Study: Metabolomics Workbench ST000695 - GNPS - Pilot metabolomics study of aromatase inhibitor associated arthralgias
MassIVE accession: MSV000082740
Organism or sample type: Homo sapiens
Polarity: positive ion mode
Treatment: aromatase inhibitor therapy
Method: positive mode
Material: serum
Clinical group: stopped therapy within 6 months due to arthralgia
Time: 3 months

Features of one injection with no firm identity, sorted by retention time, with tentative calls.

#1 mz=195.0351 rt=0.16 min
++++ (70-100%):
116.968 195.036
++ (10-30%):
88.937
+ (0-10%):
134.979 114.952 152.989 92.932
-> Likely inorganic or metal-containing ion.

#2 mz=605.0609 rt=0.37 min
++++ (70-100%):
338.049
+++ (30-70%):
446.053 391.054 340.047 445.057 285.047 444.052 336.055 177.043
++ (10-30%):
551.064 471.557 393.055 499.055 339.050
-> Likely inorganic or metal-containing ion. This scan alone may not settle the call.

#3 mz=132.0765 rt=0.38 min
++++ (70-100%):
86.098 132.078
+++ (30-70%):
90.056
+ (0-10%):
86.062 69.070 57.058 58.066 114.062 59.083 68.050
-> Ion formula C4H10N3O2+; adduct and structure open.

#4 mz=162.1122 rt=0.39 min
++++ (70-100%):
162.112 [C7H16NO3+ precursor]
++ (10-30%):
120.966 103.040 [C4H7O3+ loss of C3H9N]
+ (0-10%):
85.029 [C4H5O2+ loss of C3H11NO] 102.092 [C5H12NO+ loss of C2H4O2] 60.084 57.034 [C3H5O+] 59.075 58.073 58.065 [C3H8N+]
-> Ion formula C7H16NO3+; adduct and structure open. Class: Organonitrogen compounds.

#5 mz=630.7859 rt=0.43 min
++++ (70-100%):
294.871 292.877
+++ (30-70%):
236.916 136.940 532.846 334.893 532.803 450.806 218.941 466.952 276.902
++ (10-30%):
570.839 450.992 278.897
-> Likely inorganic or metal-containing ion. This scan alone may not settle the call.

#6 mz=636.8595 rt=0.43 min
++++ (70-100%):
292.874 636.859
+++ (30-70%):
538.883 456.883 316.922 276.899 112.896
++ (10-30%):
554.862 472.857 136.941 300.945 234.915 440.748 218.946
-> Likely inorganic or metal-containing ion.

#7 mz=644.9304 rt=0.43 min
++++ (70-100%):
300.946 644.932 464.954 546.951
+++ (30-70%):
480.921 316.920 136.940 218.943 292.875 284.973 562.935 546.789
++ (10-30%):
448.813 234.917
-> Likely inorganic or metal-containing ion.

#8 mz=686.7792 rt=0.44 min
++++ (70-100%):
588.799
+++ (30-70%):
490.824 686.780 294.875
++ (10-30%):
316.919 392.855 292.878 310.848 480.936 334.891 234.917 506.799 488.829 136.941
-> Likely inorganic or metal-containing ion.

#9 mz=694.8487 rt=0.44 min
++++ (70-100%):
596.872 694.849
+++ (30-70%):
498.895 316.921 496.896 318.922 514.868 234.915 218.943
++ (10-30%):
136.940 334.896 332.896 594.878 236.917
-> Likely inorganic or metal-containing ion.

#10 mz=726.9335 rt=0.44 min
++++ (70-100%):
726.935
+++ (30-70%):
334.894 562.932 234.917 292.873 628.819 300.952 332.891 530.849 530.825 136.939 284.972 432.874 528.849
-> Probably not a sample metabolite as such: salt cluster ion, C14H24O18PNa6K2+. This scan alone may not settle the call.

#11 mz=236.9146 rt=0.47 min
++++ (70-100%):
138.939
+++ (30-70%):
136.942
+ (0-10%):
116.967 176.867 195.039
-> Likely inorganic or metal-containing ion. This scan alone may not settle the call.

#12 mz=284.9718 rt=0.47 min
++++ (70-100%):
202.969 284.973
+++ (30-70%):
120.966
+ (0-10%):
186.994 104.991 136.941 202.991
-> Likely inorganic or metal-containing ion.

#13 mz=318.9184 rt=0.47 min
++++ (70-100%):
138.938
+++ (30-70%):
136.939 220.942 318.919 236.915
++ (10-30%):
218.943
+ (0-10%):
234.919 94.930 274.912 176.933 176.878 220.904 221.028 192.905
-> Likely inorganic or metal-containing ion.

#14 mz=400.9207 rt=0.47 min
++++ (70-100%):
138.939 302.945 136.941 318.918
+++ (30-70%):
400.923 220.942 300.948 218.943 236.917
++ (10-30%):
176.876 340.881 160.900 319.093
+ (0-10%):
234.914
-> Likely inorganic or metal-containing ion.

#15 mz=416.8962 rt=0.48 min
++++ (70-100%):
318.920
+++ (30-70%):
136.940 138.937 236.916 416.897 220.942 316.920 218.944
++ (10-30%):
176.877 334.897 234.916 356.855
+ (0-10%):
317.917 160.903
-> Likely inorganic or metal-containing ion.

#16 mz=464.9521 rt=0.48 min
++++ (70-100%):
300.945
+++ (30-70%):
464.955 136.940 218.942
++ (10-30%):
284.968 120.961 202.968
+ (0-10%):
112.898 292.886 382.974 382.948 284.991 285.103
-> Likely inorganic or metal-containing ion.

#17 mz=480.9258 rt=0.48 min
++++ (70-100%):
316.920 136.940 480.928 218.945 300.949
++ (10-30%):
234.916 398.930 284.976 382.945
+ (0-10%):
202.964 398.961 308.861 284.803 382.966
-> Likely inorganic or metal-containing ion.

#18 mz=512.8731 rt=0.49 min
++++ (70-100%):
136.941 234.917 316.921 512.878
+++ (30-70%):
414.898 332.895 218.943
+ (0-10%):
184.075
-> Likely inorganic or metal-containing ion.

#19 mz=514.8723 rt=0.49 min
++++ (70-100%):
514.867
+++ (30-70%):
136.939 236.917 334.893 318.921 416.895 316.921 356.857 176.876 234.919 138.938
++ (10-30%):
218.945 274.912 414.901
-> Likely inorganic or metal-containing ion.

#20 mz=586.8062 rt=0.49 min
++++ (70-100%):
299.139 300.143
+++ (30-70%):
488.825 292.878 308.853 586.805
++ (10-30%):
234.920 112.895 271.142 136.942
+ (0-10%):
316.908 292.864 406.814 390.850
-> Likely inorganic or metal-containing ion.

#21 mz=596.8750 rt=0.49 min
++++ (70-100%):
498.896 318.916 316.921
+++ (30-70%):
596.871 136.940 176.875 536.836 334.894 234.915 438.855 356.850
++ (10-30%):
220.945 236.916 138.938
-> Likely inorganic or metal-containing ion.

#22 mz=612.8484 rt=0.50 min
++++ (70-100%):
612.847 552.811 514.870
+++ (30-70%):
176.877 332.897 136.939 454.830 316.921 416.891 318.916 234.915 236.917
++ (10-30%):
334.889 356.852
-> Likely inorganic or metal-containing ion.

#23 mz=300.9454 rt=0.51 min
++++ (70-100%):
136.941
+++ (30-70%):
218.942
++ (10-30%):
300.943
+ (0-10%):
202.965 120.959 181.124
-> Likely inorganic or metal-containing ion.

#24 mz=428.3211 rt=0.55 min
++++ (70-100%):
428.325 [C20H46NO8+ precursor]
+++ (30-70%):
411.297 [C20H43O8+ loss of NH3]
+ (0-10%):
189.163 [C14H21+] 227.172 133.084 411.328 89.061 [C4H9O2+] 101.098 [C6H13O+] 103.075 [C5H11O2+] 222.787
-> Best ion formula, uncertain: C20H46NO8+. The call may need more than this one scan.

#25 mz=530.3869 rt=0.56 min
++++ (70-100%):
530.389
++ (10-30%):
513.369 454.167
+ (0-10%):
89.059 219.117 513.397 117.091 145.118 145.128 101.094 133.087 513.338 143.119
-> Best ion formula, uncertain: C32H52NO5+. This scan alone may not settle the call.

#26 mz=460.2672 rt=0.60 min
++++ (70-100%):
460.269 [C26H38NO6+ precursor] 415.212 [C24H31O6+ loss of C2H7N]
+++ (30-70%):
119.086 [C9H11+]
++ (10-30%):
135.081 [C9H11O+]
+ (0-10%):
281.138 [C15H21O5+] 397.211 295.119 107.084 147.065 133.066 129.054
-> Best ion formula, uncertain: C26H38NO6+.

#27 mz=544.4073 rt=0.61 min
++++ (70-100%):
544.402 [C26H58NO10+ precursor]
++ (10-30%):
438.197 527.378 [C26H55O10+ loss of NH3]
+ (0-10%):
159.138 [C9H19O2+] 89.059 [C4H9O2+] 133.085 [C6H13O3+] 57.077 59.052 145.128 293.196 [C14H29O6+] 130.160 203.169 437.186 59.058
-> Best ion formula, uncertain: C26H58NO10+. Class: Organooxygen compounds.

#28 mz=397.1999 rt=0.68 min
++++ (70-100%):
397.203 [C24H29O5+ precursor]
+++ (30-70%):
119.086 [C9H11+]
+ (0-10%):
263.131 133.064 [C9H9O+] 117.069 [C9H9+] 380.310 145.098 156.090 133.098 263.122 159.120 380.202 91.055 336.921
-> Best ion formula, uncertain: C24H29O5+. The call may need more than this one scan.

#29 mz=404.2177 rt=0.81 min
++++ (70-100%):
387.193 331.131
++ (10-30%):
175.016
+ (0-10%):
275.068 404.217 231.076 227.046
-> Likely metal adduct ion.
